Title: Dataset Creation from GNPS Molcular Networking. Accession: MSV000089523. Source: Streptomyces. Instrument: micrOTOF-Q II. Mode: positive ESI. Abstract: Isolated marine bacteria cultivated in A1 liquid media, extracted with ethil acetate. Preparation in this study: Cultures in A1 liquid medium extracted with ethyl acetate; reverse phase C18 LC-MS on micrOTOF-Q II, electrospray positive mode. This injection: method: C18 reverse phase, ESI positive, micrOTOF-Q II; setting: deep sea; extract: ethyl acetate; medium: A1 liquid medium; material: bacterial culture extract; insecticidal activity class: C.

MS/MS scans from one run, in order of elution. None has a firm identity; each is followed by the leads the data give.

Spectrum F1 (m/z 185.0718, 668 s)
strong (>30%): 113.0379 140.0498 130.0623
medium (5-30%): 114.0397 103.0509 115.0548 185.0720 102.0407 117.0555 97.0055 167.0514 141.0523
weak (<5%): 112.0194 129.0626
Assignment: Neutral losses: CH3NO to 140.0498. By mass alone: 115.0548 C9H7+, 113.0379 C9H5+. No formula scored well. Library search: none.

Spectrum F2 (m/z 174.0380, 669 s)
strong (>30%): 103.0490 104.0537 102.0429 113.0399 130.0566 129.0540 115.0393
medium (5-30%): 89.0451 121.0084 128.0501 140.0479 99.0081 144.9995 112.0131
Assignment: By mass alone: 128.0501 C9H6N+. No formula scored well. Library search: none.

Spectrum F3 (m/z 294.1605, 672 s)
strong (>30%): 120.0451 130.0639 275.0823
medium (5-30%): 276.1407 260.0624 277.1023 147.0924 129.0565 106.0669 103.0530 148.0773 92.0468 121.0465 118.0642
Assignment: By mass alone: 130.0639 C9H8N+, 118.0642 C8H8N+. No formula scored well. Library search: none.

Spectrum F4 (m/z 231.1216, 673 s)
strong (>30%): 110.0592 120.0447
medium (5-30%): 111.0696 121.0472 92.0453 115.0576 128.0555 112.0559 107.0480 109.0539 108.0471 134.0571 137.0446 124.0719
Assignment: Ion formula probably C10H16N4NaO+.
Peak assignments: 137.0446 = C5H5N4O+ loss of C5H11Na; 134.0571 = C6H9NNaO+ loss of C4H7N3; 124.0719 = C5H11NNaO+; 120.0447 = C7H6NO+; 110.0592 = C6H8NO+; 107.0480 = C7H7O+

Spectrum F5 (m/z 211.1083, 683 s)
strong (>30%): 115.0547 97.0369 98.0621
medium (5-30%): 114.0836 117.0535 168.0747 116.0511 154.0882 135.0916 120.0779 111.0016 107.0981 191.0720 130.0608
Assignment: By mass alone: 117.0535 C5H9O3+, 115.0547 C9H7+. No formula scored well. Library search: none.

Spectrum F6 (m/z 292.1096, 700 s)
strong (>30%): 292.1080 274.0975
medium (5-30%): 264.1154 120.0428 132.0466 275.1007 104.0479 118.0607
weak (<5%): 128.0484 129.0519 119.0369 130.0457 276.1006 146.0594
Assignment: Ion C17H14N3O2+, likely [M+H]+ of C17H13N3O2; structure open.
Peak assignments: 292.1080 = C17H14N3O2+ (precursor); 274.0975 = C17H12N3O+ loss of H2O; 146.0594 = C9H8NO+; 128.0484 = C9H6N+; 120.0428 = C7H6NO+; 104.0479 = C7H6N+
Structure candidates for C17H13N3O2 [M+H]+, most likely first: O=c1c2ccccc2nc2n1C1Nc3ccccc3C1(O)C2 6%; OC1=Nc2ccccc2C1Cc1nc(O)c2ccccc2n1 (in silico) 5%; something else 89%

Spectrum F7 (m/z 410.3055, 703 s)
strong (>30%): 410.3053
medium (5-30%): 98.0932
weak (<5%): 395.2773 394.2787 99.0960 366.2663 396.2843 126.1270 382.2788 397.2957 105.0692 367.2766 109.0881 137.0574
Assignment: Composition C27H40NO2+; not identified further.

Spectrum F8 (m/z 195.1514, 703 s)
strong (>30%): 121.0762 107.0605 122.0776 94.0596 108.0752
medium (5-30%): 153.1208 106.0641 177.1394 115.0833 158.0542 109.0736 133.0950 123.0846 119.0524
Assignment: Neutral losses: H2O to 177.1394. No formula scored well. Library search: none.

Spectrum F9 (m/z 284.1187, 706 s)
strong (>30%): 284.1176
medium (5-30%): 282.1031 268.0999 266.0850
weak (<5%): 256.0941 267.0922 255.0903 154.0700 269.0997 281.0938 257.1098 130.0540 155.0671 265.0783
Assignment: Neutral losses: NH3 to 267.0922. No formula scored well. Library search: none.

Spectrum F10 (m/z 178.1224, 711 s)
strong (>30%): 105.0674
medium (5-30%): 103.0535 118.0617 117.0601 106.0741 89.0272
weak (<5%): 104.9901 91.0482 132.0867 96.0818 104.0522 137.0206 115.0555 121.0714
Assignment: Ion formula probably C11H16NO+. The call may need more than this one scan. Much of the strong signal is not assigned to this ion.

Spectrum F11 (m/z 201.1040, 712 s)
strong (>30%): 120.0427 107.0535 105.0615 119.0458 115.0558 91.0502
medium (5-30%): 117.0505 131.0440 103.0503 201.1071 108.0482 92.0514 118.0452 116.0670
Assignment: No formula scored well. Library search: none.

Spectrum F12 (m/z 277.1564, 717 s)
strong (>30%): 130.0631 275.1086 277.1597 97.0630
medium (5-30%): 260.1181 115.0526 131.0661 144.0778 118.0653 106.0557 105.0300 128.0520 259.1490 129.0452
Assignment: By mass alone: 118.0653 C8H8N+. No formula scored well. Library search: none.

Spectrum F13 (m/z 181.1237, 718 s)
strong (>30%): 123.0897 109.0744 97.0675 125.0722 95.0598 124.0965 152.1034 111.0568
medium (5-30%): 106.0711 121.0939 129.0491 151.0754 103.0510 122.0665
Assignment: No formula scored well. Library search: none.

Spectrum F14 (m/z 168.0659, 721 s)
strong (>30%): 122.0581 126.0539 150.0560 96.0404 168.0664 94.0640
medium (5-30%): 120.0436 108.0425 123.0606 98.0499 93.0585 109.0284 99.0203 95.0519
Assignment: Ion formula probably C8H10NO3+.

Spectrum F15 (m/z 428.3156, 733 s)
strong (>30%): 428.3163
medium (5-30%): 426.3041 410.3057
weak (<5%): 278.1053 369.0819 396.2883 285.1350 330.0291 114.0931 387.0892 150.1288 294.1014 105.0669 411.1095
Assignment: Ion formula probably C27H42NO3+.
